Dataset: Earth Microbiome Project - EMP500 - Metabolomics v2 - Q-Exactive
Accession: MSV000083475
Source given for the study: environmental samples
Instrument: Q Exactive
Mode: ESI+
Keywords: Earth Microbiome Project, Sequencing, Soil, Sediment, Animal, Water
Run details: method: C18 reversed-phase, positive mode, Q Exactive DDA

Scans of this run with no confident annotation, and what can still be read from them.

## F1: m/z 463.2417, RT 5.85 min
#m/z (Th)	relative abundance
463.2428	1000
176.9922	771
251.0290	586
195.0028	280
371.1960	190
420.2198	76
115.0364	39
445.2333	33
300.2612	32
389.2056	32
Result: A weak lead: LPG O-14:1, C20H41O8P, [M+Na]+. (p = 0.61).
Peak formulas, by exact mass: 115.0364 C3H8NaO3+; 176.9922 C3H7NaO5P+; 195.0028 C3H9NaO6P+; 251.0290 C6H13NaO7P+; 371.1960 C17H33NaO5P+ (C3H8O3 lost); 389.2056 C17H35NaO6P+ (C3H6O2 lost); 445.2333 C20H39NaO7P+ (H2O lost); 463.2428 C20H41NaO8P+ (precursor)

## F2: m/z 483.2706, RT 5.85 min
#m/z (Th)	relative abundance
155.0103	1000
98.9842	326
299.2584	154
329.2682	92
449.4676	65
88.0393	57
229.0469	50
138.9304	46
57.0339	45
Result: Fragments with one fitting formula: 88.0393 C3H6NO2+. Ranked ion formulas (unconfirmed): C22H44O9P+, score 0.40; C27H40NaO6+, score 0.13. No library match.

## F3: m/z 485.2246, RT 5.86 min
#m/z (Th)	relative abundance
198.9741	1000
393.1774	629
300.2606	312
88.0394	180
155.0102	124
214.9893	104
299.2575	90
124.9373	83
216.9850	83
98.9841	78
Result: Fragments with one fitting formula: 88.0394 C3H6NO2+. No formula scored well. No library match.

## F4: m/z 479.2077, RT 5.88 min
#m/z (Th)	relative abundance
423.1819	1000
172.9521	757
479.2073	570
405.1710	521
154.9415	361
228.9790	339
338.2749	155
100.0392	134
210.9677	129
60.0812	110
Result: Fragments with one fitting formula: 100.0392 C4H6NO2+, 60.0812 C3H10N+. No formula scored well. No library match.

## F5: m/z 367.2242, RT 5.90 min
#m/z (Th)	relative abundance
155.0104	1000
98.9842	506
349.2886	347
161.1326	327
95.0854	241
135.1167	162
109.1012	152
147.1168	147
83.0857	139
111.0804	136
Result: A weak lead: LPA O-14:1, C17H35O6P, [M+H]+. (p = 0.53).
Peak formulas, by exact mass: 83.0857 C6H11+; 95.0854 C7H11+; 98.9842 H4O4P+; 109.1012 C8H13+; 111.0804 C7H11O+; 135.1167 C10H15+; 147.1168 C11H15+; 155.0104 C3H8O5P+; 161.1326 C12H17+

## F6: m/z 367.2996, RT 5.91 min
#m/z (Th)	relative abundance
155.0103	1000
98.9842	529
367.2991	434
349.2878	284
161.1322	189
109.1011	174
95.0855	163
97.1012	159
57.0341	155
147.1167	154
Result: The ion is C26H39O+. Likely class: Steroids and steroid derivatives. A better scan would help confirm this. (p = 0.94).
Peak formulas, by exact mass: 57.0341 C3H5O+; 95.0855 C7H11+; 97.1012 C7H13+; 109.1011 C8H13+; 147.1167 C11H15+; 161.1322 C12H17+; 349.2878 C26H37+ (H2O lost); 367.2991 C26H39O+ (precursor)

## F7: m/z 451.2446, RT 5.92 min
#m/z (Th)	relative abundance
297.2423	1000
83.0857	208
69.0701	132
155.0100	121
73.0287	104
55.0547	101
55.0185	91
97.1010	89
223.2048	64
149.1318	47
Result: A weak lead: LPG 15:1, C21H41O9P, [M+H-H2O]+. (p = 0.64).
Peak formulas, by exact mass: 55.0185 C3H3O+; 55.0547 C4H7+; 69.0701 C5H9+; 73.0287 C3H5O2+; 83.0857 C6H11+; 97.1010 C7H13+; 149.1318 C11H17+; 155.0100 C3H8O5P+; 223.2048 C15H27O+; 297.2423 C18H33O3+

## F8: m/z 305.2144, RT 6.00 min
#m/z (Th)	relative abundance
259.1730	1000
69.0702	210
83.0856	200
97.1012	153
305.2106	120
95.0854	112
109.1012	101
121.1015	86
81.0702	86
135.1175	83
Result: C16H33O3S+; most likely C16H32O3S as [M+H]+. No structure assigned. (p = 0.77).
Peak formulas, by exact mass: 69.0702 C5H9+; 81.0702 C6H9+; 83.0856 C6H11+; 95.0854 C7H11+; 97.1012 C7H13+; 109.1012 C8H13+; 121.1015 C9H13+; 135.1175 C10H15+; 259.1730 C14H27O2S+ (C2H6O lost)

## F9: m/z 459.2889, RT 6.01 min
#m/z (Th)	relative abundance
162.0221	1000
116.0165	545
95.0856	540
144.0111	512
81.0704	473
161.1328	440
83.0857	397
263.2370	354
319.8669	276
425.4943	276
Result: Fragments with one fitting formula: 161.1328 C12H17+, 95.0856 C7H11+, 83.0857 C6H11+, 81.0704 C6H9+. Ranked ion formulas (unconfirmed): C23H43N2O5S+, score 0.36. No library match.

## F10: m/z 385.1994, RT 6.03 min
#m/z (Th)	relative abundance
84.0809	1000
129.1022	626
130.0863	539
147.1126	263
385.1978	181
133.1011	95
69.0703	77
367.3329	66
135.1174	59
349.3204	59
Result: Fragments with one fitting formula: 147.1126 C6H15N2O2+, 133.1011 C10H13+, 130.0863 C6H12NO2+, 129.1022 C6H13N2O+, 84.0809 C5H10N+, 69.0703 C5H9+. Often a marker: 84.0809 (lysine or pipecolate immonium); isomers are possible. No formula scored well. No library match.

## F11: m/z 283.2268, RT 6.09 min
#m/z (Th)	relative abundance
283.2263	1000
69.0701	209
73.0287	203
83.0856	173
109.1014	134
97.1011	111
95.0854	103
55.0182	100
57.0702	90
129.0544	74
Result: A weak lead: MG 14:1, C17H32O4, [M+H-H2O]+. (p = 0.54).
Peak formulas, by exact mass: 55.0182 C3H3O+; 57.0702 C4H9+; 69.0701 C5H9+; 73.0287 C3H5O2+; 83.0856 C6H11+; 95.0854 C7H11+; 97.1011 C7H13+; 109.1014 C8H13+; 129.0544 C6H9O3+; 283.2263 C17H31O3+ (precursor)

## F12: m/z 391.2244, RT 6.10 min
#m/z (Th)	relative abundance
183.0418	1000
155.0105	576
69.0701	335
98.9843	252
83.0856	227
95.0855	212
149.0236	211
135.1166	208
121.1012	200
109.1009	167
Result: Tentative composition C24H32NaO3+. Another ion of the same compound would help confirm this. (p = 0.82).
Peak formulas, by exact mass: 69.0701 C5H9+; 83.0856 C6H11+; 95.0855 C7H11+; 109.1009 C8H13+; 121.1012 C9H13+; 135.1166 C10H15+; 149.0236 C8H5O3+; 183.0418 C10H8NaO2+

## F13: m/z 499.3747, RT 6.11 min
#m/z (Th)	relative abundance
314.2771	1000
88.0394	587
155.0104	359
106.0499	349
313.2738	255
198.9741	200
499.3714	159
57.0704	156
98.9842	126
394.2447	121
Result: Fragments with one fitting formula: 106.0499 C3H8NO3+, 88.0394 C3H6NO2+. No formula scored well. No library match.

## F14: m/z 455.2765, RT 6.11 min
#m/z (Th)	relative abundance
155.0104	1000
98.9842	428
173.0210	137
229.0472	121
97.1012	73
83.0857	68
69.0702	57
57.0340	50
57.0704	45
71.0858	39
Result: A weak lead: LPG O-15:1, C21H43O8P, [M+H]+. (p = 0.51).
Peak formulas, by exact mass: 57.0340 C3H5O+; 57.0704 C4H9+; 69.0702 C5H9+; 83.0857 C6H11+; 97.1012 C7H13+; 98.9842 H4O4P+; 155.0104 C3H8O5P+; 173.0210 C3H10O6P+; 229.0472 C6H14O7P+

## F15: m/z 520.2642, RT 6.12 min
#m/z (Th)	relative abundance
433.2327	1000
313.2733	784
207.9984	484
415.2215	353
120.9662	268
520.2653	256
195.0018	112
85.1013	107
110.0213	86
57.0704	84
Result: A weak lead: LPS 16:0, C22H44NO9P, [M+Na]+. (p = 0.52).
Peak formulas, by exact mass: 57.0704 C4H9+; 85.1013 C6H13+; 110.0213 C3H5NNaO2+; 207.9984 C3H8NNaO6P+; 313.2733 C19H37O3+; 415.2215 C19H37NaO6P+; 433.2327 C19H39NaO7P+ (C3H5NO2 lost); 520.2653 C22H44NNaO9P+ (precursor)

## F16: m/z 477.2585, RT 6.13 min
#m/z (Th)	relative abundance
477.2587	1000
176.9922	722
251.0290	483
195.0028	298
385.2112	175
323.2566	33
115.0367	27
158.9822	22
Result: A weak lead: LPG O-15:1, C21H43O8P, [M+Na]+. (p = 0.60).
Peak formulas, by exact mass: 176.9922 C3H7NaO5P+; 195.0028 C3H9NaO6P+; 251.0290 C6H13NaO7P+; 323.2566 C18H36NaO3+; 385.2112 C18H35NaO5P+ (C3H8O3 lost); 477.2587 C21H43NaO8P+ (precursor)

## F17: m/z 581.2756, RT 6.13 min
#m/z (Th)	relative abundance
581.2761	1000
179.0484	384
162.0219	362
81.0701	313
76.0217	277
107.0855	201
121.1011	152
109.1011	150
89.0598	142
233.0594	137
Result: Fragments with one fitting formula: 121.1011 C9H13+, 109.1011 C8H13+, 107.0855 C8H11+, 89.0598 C4H9O2+, 81.0701 C6H9+. Often a marker: 89.0598 (polyethylene glycol unit); isomers are possible. No formula scored well. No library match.

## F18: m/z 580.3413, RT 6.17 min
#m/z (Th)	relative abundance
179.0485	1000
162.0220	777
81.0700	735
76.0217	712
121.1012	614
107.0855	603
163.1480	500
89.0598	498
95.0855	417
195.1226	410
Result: C30H50N3O6S+; most likely C30H49N3O6S as [M+H]+. No structure assigned. Likely class: Carboxylic acids and derivatives. (p = 0.85).
Peak formulas, by exact mass: 76.0217 C2H6NS+; 81.0700 C6H9+; 95.0855 C7H11+; 107.0855 C8H11+; 121.1012 C9H13+; 162.0220 C5H8NO3S+; 163.1480 C12H19+; 195.1226 C8H19O5+
Ranked candidates for C30H49N3O6S [M+H]+: 0.47 CC(C)=CCCC(C)=CCCC(C)=CCCC(C)=CCSCC(NC(=O)CCC(N)C(=O)O)C(=O)NCC(=O)O; 0.14 CC(C)=CCCC(C)=CCCC(C)=CCCC(C)=CCNC(CCC(=O)NC(CS)C(=O)NCC(=O)O)C(=O)O; 0.39 other

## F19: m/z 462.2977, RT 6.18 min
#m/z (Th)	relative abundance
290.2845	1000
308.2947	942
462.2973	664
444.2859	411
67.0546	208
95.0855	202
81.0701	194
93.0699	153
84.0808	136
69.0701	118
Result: Likely the lipid LPE O-18:3 (C23H44NO6P, [M+H]+). (p = 0.83).
Peak formulas, by exact mass: 67.0546 C5H7+; 69.0701 C5H9+; 81.0701 C6H9+; 84.0808 C5H10N+; 93.0699 C7H9+; 95.0855 C7H11+; 290.2845 C20H36N+; 308.2947 C20H38NO+; 444.2859 C23H43NO5P+ (H2O lost); 462.2973 C23H45NO6P+ (precursor)

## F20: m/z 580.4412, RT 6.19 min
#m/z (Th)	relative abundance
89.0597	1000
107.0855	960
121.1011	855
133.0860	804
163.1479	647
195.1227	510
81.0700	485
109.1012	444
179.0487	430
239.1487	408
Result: C30H62NO9+; most likely C30H58O9 as [M+NH4]+. No structure assigned. (p = 0.72).
Peak formulas, by exact mass: 81.0700 C6H9+; 89.0597 C4H9O2+; 107.0855 C8H11+; 109.1012 C8H13+; 121.1011 C9H13+; 133.0860 C6H13O3+; 163.1479 C12H19+; 179.0487 C13H7O+; 195.1227 C8H19O5+; 239.1487 C10H23O6+

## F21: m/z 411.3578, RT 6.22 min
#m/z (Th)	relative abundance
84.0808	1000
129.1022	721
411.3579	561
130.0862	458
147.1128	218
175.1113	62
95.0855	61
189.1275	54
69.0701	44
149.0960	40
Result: C24H47N2O3+; most likely C24H46N2O3 as [M+H]+. No structure assigned. Likely class: Carboxylic acids and derivatives. A better scan would help confirm this. (p = 0.93).
Peak formulas, by exact mass: 69.0701 C5H9+; 84.0808 C5H10N+; 95.0855 C7H11+; 129.1022 C6H13N2O+; 130.0862 C6H12NO2+; 147.1128 C6H15N2O2+; 149.0960 C10H13O+; 175.1113 C12H15O+; 189.1275 C13H17O+; 411.3579 C24H47N2O3+ (precursor)

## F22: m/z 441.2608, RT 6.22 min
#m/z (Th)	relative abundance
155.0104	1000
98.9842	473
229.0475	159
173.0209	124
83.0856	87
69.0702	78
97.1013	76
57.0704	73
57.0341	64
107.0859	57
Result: A weak lead: LPG O-14:1, C20H41O8P, [M+H]+. (p = 0.63).
Peak formulas, by exact mass: 57.0341 C3H5O+; 57.0704 C4H9+; 69.0702 C5H9+; 83.0856 C6H11+; 97.1013 C7H13+; 98.9842 H4O4P+; 107.0859 C8H11+; 155.0104 C3H8O5P+; 173.0209 C3H10O6P+; 229.0475 C6H14O7P+

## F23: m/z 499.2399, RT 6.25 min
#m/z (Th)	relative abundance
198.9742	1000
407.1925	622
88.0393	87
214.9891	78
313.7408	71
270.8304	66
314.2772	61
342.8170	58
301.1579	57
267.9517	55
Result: Fragments with one fitting formula: 88.0393 C3H6NO2+. Ranked ion formulas (unconfirmed): C22H35N4O9+, score 0.09. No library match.

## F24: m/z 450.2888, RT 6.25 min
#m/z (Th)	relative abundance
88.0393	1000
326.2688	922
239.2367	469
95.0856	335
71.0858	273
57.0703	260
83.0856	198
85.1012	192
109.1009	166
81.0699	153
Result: C22H44NO6S+; most likely C22H43NO6S as [M+H]+. No structure assigned. Likely class: Carboxylic acids and derivatives. (p = 0.72).
Peak formulas, by exact mass: 57.0703 C4H9+; 71.0858 C5H11+; 81.0699 C6H9+; 83.0856 C6H11+; 85.1012 C6H13+; 88.0393 C3H6NO2+; 95.0856 C7H11+; 109.1009 C8H13+; 239.2367 C16H31O+; 326.2688 C19H36NO3+

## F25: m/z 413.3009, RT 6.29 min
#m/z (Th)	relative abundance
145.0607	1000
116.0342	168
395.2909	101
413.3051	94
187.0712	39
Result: Tentative composition C22H41N2O5+. Likely class: Carboxylic acids and derivatives. A better scan would help confirm this. (p = 0.77).
Peak formulas, by exact mass: 116.0342 C4H6NO3+; 145.0607 C5H9N2O3+; 395.2909 C22H39N2O4+ (H2O lost); 413.3051 C22H41N2O5+ (precursor)

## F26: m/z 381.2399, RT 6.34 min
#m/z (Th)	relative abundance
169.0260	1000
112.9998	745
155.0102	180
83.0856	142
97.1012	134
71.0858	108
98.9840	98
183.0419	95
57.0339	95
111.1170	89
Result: Tentative composition C23H34NaO3+. Another ion of the same compound would help confirm this. (p = 0.76).
Peak formulas, by exact mass: 57.0339 C3H5O+; 71.0858 C5H11+; 83.0856 C6H11+; 97.1012 C7H13+; 111.1170 C8H15+; 169.0260 C9H6NaO2+; 183.0419 C10H8NaO2+

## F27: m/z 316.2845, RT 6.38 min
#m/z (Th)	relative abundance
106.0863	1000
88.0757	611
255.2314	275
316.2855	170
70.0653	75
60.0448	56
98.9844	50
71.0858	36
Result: Likely N,N-bis(2-hydroxyethyl)tetradecanamide, CCCCCCCCCCCCCC(=O)N(CCO)CCO or a close isomer (C18H37NO3, [M+H]+). Likely class: Fatty Acyls. (p = 0.73).
Peak formulas, by exact mass: 60.0448 C2H6NO+; 70.0653 C4H8N+; 88.0757 C4H10NO+; 106.0863 C4H12NO2+; 255.2314 C16H31O2+ (C2H7NO lost); 316.2855 C18H38NO3+ (precursor)
Ranked candidates for C18H37NO3 [M+H]+: 0.73 N,N-bis(2-hydroxyethyl)tetradecanamide, CCCCCCCCCCCCCC(=O)N(CCO)CCO; 0.27 other

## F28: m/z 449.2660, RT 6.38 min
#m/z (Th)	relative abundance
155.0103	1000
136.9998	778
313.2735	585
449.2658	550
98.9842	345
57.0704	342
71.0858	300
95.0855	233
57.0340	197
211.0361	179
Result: Fragments with one fitting formula: 95.0855 C7H11+, 71.0858 C5H11+, 57.0704 C4H9+, 57.0340 C3H5O+. Ranked ion formulas (unconfirmed): C22H42O7P+, score 0.40. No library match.

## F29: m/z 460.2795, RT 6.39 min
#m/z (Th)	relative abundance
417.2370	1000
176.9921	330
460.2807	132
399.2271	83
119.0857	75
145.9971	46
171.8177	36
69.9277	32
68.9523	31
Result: A weak lead: LPE O-16:1, C21H44NO6P, [M+Na]+. (p = 0.53).
Peak formulas, by exact mass: 119.0857 C9H11+; 145.9971 C2H6NNaO3P+; 176.9921 C3H7NaO5P+; 399.2271 C19H37NaO5P+ (C2H7NO lost); 417.2370 C19H39NaO6P+ (C2H5N lost); 460.2807 C21H44NNaO6P+ (precursor)

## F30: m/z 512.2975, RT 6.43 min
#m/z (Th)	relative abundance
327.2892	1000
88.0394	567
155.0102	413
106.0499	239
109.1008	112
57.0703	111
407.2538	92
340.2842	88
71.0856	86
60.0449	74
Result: A weak lead: LPS 17:0, C23H46NO9P, [M+H]+. (p = 0.57).
Peak formulas, by exact mass: 57.0703 C4H9+; 60.0449 C2H6NO+; 71.0856 C5H11+; 88.0394 C3H6NO2+; 106.0499 C3H8NO3+; 109.1008 C8H13+; 155.0102 C3H8O5P+; 327.2892 C20H39O3+; 340.2842 C20H38NO3+

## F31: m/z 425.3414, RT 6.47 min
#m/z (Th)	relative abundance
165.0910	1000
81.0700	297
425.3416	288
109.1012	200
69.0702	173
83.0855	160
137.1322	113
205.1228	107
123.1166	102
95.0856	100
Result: [M+H]+ of C29H44O2; a weak lead is alpha-Tocotrienol, CC(C)=CCCC(C)=CCCC(C)=CCCC1(C)CCc2c(C)c(O)c(C)c(C)c2O1 or something close to it. Likely class: Prenol lipids. (p = 0.52).
Peak formulas, by exact mass: 69.0702 C5H9+; 81.0700 C6H9+; 83.0855 C6H11+; 95.0856 C7H11+; 109.1012 C8H13+; 123.1166 C9H15+; 137.1322 C10H17+; 165.0910 C10H13O2+; 205.1228 C13H17O2+; 425.3416 C29H45O2+ (precursor)
Ranked candidates for C29H44O2 [M+H]+: 0.48 alpha-Tocotrienol, CC(C)=CCCC(C)=CCCC(C)=CCCC1(C)CCc2c(C)c(O)c(C)c(C)c2O1; 0.03 C=CC(=C(C)CCC=C(C)CCCC(C)C)C1(C)CCc2c(C)c(O)c(C)c(C)c2O1; 0.49 other

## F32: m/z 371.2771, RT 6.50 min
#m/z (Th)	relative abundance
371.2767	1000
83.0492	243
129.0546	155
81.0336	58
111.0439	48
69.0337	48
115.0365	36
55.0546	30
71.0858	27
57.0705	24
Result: C19H40NaO5+; most likely C19H40O5 as [M+Na]+. No structure assigned. Likely class: Organooxygen compounds. Another ion of the same compound would help confirm this. (p = 0.84).
Peak formulas, by exact mass: 55.0546 C4H7+; 57.0705 C4H9+; 69.0337 C4H5O+; 71.0858 C5H11+; 81.0336 C5H5O+; 83.0492 C5H7O+; 111.0439 C6H7O2+; 115.0365 C3H8NaO3+; 129.0546 C6H9O3+; 371.2767 C19H40NaO5+ (precursor)

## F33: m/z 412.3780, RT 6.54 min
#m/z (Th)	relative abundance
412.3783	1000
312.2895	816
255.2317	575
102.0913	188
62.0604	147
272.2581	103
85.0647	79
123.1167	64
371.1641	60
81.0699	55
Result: C25H50NO3+; most likely C25H49NO3 as [M+H]+. No structure assigned. Likely class: Fatty Acyls. (p = 0.89).
Peak formulas, by exact mass: 62.0604 C2H8NO+; 81.0699 C6H9+; 85.0647 C5H9O+; 102.0913 C5H12NO+; 123.1167 C9H15+; 255.2317 C16H31O2+; 272.2581 C16H34NO2+; 312.2895 C19H38NO2+; 412.3783 C25H50NO3+ (precursor)
Ranked candidates for C25H49NO3 [M+H]+: 0.18 CCCCCCCCCCCCCC(=O)OCCN1C(C)(C)CC(O)CC1(C)C (in silico); 0.82 other

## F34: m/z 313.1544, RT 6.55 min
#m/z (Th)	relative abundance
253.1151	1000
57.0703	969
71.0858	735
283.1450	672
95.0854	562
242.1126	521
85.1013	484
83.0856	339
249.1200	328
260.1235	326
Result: Tentative composition C18H21N2O3+. (p = 0.54).
Peak formulas, by exact mass: 57.0703 C4H9+; 71.0858 C5H11+; 83.0856 C6H11+; 85.1013 C6H13+; 95.0854 C7H11+; 283.1450 C17H19N2O2+ (CH2O lost)
